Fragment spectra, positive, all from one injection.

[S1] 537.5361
537.5396 3 C34H69N2O2+ (precursor)
300.3115 6
299.3063 30
284.2860 2
283.2834 22
282.2802 100 C18H36NO+
281.2963 19 C18H37N2+
-> Tentatively N-[2-(hexadecanoylamino)ethyl]hexadecanamide, CCCCCCCCCCCCCCCC(=O)NCCNC(=O)CCCCCCCCCCCCCCC or a related isomer (C34H68N2O2, [M+H]+). Class: Fatty Acyls. A better scan would help confirm this. Retention 682 s.
Chance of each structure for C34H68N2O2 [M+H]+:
  0.67 N-[2-(hexadecanoylamino)ethyl]hexadecanamide, CCCCCCCCCCCCCCCC(=O)NCCNC(=O)CCCCCCCCCCCCCCC
  0.33 something else

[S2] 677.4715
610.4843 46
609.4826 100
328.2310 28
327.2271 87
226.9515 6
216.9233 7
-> Ranked ion formulas (unconfirmed): C36H71O7P2+, score 0.09. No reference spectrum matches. Retention 683 s.

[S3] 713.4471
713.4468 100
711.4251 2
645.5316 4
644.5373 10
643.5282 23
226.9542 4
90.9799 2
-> Best ion formula, uncertain: C36H66NaO12+. This ion alone may not settle the call. Retention 693 s.

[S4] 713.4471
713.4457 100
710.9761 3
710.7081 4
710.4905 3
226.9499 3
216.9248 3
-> Ion formula C36H66NaO12+; adduct and structure open. This ion alone may not settle the call. Retention 718 s.

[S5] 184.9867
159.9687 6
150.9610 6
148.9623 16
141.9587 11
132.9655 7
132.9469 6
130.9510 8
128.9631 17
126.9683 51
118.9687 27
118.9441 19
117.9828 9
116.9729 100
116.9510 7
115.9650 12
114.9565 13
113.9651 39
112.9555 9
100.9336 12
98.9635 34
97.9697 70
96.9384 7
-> Reads as inorganic or metal-containing ion. Retention 736 s.

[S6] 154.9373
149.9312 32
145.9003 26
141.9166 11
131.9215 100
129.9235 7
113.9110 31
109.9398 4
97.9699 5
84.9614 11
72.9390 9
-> Reads as inorganic or metal-containing ion. Retention 740 s.

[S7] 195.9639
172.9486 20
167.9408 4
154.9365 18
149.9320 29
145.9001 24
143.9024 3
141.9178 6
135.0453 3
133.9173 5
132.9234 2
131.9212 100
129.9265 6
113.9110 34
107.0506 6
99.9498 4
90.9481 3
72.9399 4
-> Reads as inorganic or metal-containing ion. Retention 742 s.

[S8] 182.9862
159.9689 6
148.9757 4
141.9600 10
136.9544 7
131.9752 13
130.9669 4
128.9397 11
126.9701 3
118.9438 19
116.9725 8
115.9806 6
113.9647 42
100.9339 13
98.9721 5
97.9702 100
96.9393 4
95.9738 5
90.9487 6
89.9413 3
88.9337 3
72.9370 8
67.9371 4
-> Reads as inorganic or metal-containing ion. Retention 742 s.

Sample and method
Organism or sample type: Homo sapiens
Mass spectrometer: maXis
Preparation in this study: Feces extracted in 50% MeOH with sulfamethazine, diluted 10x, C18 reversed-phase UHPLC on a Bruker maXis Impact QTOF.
Extract: 50% methanol
Method: C18 RP-UHPLC, Bruker maXis Impact
Treatment: with buffer
Material: feces
Clinical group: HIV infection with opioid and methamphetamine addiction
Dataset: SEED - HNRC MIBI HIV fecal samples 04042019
Tags: CMI, SEED, HIV, fecal, Human
